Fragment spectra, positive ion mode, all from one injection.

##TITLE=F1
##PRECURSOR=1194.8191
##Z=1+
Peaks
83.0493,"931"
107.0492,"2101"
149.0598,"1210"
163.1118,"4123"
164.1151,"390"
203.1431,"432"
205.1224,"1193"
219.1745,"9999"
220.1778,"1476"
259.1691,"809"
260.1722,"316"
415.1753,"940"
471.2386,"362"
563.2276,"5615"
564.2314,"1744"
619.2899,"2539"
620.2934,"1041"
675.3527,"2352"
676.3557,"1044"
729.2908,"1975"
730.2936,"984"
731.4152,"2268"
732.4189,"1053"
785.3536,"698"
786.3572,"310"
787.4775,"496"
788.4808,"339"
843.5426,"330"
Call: Likely Antioxidant 1010, CC(C)(C)c1cc(CCC(=O)OCC(COC(=O)CCc2cc(C(C)(C)C)c(O)c(C(C)(C)C)c2)(COC(=O)CCc2cc(C(C)(C)C)c(O)c(C(C)(C)C)c2)COC(=O)CCc2cc(C(C)(C)C)c(O)c(C(C)(C)C)c2)cc(C(C)(C)C)c1O (C73H108O12, [M+NH4]+). RT = 6.8 min.
Structure candidates for C73H108O12 [M+NH4]+, most likely first: 84% Antioxidant 1010, CC(C)(C)c1cc(CCC(=O)OCC(COC(=O)CCc2cc(C(C)(C)C)c(O)c(C(C)(C)C)c2)(COC(=O)CCc2cc(C(C)(C)C)c(O)c(C(C)(C)C)c2)COC(=O)CCc2cc(C(C)(C)C)c(O)c(C(C)(C)C)c2)cc(C(C)(C)C)c1O; 16% other
Peaks: 83.0493 = C5H7O+; 107.0492 = C7H7O+ hydroxybenzyl; 149.0598 = C9H9O2+; 163.1118 = C11H15O+; 203.1431 = C14H19O+; 205.1224 = C13H17O2+; 219.1745 = C15H23O+ (*Cc1cc(C(C)(C)C)c(O)c(C(C)(C)C)c1); 259.1691 = C17H23O2+; 415.1753 = C23H27O7+; 675.3527 = C40H51O9+; 729.2908 = C41H45O12+; 731.4152 = C44H59O9+; 785.3536 = C45H53O12+; 787.4775 = C48H67O9+

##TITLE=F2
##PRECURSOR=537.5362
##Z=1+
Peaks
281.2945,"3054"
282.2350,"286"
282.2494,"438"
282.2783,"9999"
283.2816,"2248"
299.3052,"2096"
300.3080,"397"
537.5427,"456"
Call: Tentatively N-[2-(hexadecanoylamino)ethyl]hexadecanamide, CCCCCCCCCCCCCCCC(=O)NCCNC(=O)CCCCCCCCCCCCCCC or a related isomer (C34H68N2O2, [M+H]+). Likely class: Fatty Acyls. RT = 7.0 min.
Structure candidates for C34H68N2O2 [M+H]+, most likely first: 68% N-[2-(hexadecanoylamino)ethyl]hexadecanamide, CCCCCCCCCCCCCCCC(=O)NCCNC(=O)CCCCCCCCCCCCCCC; 32% other
Peaks: 281.2945 = C18H37N2+; 282.2783 = C18H36NO+; 299.3052 = C18H39N2O+

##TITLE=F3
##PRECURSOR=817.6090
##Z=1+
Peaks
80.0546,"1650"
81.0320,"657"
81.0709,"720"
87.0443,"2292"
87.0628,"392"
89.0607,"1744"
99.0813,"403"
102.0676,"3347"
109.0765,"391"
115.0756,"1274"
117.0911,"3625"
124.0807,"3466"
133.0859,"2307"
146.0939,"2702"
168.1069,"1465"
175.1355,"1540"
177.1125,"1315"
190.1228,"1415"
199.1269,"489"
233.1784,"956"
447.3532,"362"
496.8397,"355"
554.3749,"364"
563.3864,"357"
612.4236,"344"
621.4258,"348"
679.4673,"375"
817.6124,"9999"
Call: Small ions: 115.0756 C6H11O2+, 109.0765 C6H9N2+, 99.0813 C6H11O+, 87.0443 C4H7O2+. RT = 6.9 min

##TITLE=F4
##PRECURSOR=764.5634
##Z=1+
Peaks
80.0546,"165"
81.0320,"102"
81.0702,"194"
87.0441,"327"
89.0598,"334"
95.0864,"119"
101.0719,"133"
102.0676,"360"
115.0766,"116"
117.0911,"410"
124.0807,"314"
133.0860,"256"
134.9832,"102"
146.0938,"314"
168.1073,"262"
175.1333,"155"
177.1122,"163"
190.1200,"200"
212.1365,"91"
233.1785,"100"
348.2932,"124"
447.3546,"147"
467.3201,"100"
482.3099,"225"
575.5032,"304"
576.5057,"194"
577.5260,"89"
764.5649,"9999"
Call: Likely the lipid HexCer 36:2;O3 (C42H79NO9, [M+Na]+). This scan alone may not settle the call. RT = 6.8 min.
Peaks: 81.0320 = C3H6NaO+; 81.0702 = C6H9+; 87.0441 = C4H7O2+; 95.0864 = C7H11+; 117.0911 = C6H13O2+; 146.0938 = C8H13NNa+; 175.1333 = C9H19O3+; 190.1200 = C10H17NNaO+; 233.1785 = C15H23NO+•; 467.3201 = C23H47O9+; 764.5649 = precursor

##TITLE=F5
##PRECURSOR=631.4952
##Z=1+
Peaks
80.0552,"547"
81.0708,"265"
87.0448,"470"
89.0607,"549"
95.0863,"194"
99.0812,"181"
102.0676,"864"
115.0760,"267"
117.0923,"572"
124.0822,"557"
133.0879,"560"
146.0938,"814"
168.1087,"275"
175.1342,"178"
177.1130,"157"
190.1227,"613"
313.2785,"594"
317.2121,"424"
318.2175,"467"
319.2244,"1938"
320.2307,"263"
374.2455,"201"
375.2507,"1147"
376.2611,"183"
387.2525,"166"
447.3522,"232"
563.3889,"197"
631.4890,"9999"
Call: Likely formula C37H68O6 ([M+Na]+, ion C37H68NaO6+). RT = 6.8 min.
Peaks: 81.0708 = C6H9+; 87.0448 = C4H7O2+; 95.0863 = C7H11+; 99.0812 = C6H11O+; 115.0760 = C6H11O2+; 317.2121 = C20H29O3+; 319.2244 = C18H32NaO3+; 375.2507 = C21H36NaO4+; 387.2525 = C22H36NaO4+; 631.4890 = precursor

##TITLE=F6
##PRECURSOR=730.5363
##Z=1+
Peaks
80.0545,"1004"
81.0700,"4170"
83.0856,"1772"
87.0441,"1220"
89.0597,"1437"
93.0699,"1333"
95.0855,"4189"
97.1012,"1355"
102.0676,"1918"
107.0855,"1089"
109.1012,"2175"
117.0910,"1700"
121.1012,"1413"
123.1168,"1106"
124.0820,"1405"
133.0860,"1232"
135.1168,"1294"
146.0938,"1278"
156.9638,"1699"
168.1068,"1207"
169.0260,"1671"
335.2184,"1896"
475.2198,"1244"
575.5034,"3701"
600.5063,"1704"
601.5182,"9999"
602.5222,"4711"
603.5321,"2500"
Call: Ion formula probably C40H77NO8P+. Likely class: Glycerophospholipids. RT = 6.9 min.
Peaks: 81.0700 = C6H9+; 83.0856 = C6H11+; 87.0441 = C4H7O2+; 93.0699 = C7H9+; 95.0855 = C7H11+; 97.1012 = C7H13+; 107.0855 = C8H11+; 109.1012 = C8H13+; 117.0910 = C6H13O2+; 121.1012 = C9H13+; 123.1168 = C9H15+; 135.1168 = C10H15+; 169.0260 = C4H10O5P+; 575.5034 = C37H67O4+ loss of C3H10NO4P; 601.5182 = C39H69O4+ loss of CH8NO4P; 603.5321 = C39H71O4+ loss of CH6NO4P

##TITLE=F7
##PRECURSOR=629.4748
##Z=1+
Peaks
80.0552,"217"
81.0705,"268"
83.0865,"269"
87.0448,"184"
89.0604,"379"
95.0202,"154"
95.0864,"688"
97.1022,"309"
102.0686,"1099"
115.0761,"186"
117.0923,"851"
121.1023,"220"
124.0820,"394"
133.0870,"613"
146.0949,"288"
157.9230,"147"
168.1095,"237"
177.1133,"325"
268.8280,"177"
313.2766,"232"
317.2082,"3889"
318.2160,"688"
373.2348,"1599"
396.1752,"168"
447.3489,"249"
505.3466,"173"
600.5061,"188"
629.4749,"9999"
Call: Ion formula probably C37H66NaO6+. RT = 6.8 min.
Peaks: 81.0705 = C6H9+; 83.0865 = C6H11+; 87.0448 = C4H7O2+; 95.0864 = C7H11+; 115.0761 = C6H11O2+; 317.2082 = C18H30NaO3+; 373.2348 = C21H34NaO4+; 447.3489 = C28H47O4+ loss of C9H19NaO2; 629.4749 = precursor

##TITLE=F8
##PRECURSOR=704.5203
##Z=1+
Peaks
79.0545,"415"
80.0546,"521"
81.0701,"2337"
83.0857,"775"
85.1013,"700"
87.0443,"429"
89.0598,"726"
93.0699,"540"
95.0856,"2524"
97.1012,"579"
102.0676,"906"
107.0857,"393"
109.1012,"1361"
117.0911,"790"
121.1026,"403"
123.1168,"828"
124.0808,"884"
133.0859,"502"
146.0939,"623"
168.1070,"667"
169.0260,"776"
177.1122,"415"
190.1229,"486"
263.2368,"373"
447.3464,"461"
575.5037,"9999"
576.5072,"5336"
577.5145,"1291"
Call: Likely formula C38H71O8P ([M+NH4]+, ion C38H75NO8P+). Likely class: Glycerophospholipids. RT = 6.8 min.
Structure candidates for C38H71O8P [M+NH4]+, most likely first: 30% CCCCCC=CCC=CCCCCCCCC(=O)OC(COC(=O)CCCCCCCCCCCCCCC)COP(=O)(O)OC; 4% CCCCCC=CCC=CCCCCCCCC(=O)OCC(COP(=O)(O)OC)OC(=O)CCCCCCCCCCCCCCC (in silico); 66% other
Peaks: 79.0545 = C6H7+; 81.0701 = C6H9+; 83.0857 = C6H11+; 85.1013 = C6H13+; 87.0443 = C4H7O2+; 93.0699 = C7H9+; 95.0856 = C7H11+; 97.1012 = C7H13+; 109.1012 = C8H13+; 117.0911 = C6H13O2+; 123.1168 = C9H15+; 169.0260 = C4H10O5P+; 190.1229 = C12H16NO+; 575.5037 = C37H67O4+ loss of CH8NO4P

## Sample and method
Organism: Zea mays
Mass spectrometer: Q-Exactive
Preparation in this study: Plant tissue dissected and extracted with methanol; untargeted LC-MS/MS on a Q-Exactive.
Extract: methanol
Treatment: untreated control
Material: corn plant tissue
Data set: Corn-Bacillus Interaction V
Repository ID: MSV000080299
